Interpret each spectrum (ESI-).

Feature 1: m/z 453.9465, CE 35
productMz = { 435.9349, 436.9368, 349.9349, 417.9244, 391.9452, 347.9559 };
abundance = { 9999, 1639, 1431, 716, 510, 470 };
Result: Likely inorganic or metal-containing ion.

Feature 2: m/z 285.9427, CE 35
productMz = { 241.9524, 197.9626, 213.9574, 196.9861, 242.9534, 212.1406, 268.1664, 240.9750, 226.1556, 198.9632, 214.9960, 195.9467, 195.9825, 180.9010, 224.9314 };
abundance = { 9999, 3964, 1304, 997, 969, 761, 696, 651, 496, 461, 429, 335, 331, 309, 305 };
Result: Likely inorganic or metal-containing ion.

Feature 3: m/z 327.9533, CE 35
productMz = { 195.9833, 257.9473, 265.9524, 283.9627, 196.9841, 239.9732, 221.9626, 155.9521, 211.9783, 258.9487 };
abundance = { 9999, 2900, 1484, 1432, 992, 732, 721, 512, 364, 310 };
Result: Likely inorganic or metal-containing ion.

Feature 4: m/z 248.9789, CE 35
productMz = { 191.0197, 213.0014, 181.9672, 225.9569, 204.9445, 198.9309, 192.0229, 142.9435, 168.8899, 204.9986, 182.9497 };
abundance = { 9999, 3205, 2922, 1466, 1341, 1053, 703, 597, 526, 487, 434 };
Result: Likely inorganic or metal-containing ion.

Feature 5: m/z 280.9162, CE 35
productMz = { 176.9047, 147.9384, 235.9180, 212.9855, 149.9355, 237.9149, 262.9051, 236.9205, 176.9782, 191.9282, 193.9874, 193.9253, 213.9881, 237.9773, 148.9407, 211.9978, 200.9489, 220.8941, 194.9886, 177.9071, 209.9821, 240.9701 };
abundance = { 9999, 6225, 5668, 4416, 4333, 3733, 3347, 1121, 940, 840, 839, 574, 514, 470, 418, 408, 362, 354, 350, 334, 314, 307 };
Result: Likely inorganic or metal-containing ion.

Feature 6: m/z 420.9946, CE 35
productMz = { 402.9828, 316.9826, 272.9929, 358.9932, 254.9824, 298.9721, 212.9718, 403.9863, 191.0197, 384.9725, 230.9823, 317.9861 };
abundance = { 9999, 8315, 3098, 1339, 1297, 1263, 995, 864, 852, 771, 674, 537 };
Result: Likely inorganic or metal-containing ion.

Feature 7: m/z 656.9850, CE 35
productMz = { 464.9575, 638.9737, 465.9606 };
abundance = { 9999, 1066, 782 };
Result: Likely inorganic or metal-containing ion.

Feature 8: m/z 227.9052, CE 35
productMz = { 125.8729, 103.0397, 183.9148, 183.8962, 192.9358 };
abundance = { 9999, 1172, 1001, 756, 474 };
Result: Likely inorganic or metal-containing ion.

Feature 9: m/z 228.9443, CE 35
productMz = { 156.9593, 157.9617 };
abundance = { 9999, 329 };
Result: Likely inorganic or metal-containing ion.

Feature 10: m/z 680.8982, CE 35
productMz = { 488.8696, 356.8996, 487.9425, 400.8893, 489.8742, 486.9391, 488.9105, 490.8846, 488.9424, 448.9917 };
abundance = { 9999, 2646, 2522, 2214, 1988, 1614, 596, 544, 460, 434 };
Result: Likely inorganic or metal-containing ion.

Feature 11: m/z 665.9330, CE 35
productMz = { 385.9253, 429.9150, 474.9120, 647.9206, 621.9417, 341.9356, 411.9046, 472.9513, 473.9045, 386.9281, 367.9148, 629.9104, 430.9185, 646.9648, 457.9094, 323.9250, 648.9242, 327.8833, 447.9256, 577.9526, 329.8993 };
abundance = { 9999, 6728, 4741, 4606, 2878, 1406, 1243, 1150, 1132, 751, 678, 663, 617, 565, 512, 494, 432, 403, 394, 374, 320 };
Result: Likely inorganic or metal-containing ion.

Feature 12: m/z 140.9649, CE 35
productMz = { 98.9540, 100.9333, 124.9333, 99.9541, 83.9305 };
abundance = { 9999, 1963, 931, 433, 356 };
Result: Likely inorganic or metal-containing ion.

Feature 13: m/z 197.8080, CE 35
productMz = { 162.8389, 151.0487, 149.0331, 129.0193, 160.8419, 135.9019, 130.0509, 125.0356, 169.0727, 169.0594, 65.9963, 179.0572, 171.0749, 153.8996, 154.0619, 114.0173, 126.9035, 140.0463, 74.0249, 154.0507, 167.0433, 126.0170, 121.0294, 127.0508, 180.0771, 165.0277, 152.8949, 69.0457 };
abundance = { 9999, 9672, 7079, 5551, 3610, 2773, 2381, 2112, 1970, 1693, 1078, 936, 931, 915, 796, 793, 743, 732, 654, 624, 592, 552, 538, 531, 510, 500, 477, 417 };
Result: Likely inorganic or metal-containing ion. This scan alone may not settle the call.

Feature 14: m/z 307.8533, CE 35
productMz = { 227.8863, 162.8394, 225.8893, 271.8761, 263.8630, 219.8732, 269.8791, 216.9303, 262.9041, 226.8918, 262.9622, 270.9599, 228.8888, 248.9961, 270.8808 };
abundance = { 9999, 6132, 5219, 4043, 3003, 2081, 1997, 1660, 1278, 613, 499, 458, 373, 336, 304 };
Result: Likely inorganic or metal-containing ion.

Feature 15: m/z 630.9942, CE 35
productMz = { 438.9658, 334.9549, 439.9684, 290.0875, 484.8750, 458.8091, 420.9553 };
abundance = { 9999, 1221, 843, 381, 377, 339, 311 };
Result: Likely inorganic or metal-containing ion.

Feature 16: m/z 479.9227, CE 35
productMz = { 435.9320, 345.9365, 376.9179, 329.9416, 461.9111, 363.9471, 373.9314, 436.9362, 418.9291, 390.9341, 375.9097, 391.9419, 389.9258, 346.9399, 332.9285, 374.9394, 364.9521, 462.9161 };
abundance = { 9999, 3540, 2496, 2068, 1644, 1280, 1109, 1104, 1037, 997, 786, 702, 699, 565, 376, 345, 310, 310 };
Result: Likely inorganic or metal-containing ion.

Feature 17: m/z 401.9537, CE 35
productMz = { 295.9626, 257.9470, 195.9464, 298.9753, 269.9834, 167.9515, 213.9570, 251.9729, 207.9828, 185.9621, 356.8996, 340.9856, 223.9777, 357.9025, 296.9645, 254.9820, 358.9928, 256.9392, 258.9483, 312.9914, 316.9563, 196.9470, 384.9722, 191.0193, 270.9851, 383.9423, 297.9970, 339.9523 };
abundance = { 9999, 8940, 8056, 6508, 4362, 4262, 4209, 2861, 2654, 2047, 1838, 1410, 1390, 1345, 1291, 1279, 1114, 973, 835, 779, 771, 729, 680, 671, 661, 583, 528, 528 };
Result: Likely inorganic or metal-containing ion.

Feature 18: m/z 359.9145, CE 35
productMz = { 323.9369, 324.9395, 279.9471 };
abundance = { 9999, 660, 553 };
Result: Likely inorganic or metal-containing ion.

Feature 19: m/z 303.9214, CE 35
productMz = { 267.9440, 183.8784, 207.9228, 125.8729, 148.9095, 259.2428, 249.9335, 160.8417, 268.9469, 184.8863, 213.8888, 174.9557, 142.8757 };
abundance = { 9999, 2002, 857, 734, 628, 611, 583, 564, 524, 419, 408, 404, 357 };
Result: Likely inorganic or metal-containing ion.
